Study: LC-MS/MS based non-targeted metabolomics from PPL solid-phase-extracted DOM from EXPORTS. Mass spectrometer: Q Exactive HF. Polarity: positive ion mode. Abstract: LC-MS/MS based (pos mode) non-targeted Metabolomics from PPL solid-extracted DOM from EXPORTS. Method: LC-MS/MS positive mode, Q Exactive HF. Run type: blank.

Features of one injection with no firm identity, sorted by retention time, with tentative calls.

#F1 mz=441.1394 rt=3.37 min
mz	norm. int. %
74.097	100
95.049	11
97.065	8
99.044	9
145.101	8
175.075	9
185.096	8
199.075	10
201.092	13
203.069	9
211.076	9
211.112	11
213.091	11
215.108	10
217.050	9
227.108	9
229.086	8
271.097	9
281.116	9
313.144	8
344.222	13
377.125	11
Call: Losses from the precursor: CH2O2 + H2O to 377.125. Ion formula probably C20H25O11+. Much of the strong signal is not assigned to this ion.

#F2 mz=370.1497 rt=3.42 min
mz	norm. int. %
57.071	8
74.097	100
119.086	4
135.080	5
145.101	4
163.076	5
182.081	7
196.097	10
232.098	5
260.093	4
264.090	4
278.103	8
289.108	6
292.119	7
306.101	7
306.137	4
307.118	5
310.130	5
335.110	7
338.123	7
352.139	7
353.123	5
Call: Ion formula probably C17H24NO8+. Estimated probability 0.81.

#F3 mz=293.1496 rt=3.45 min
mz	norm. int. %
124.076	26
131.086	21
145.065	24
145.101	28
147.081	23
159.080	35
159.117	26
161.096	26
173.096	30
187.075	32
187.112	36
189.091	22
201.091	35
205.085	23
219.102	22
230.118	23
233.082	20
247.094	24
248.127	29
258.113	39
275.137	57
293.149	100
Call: Losses from the precursor: H2O + NH3 to 258.113. Ion formula probably C15H21N2O4+. Estimated probability 0.58.
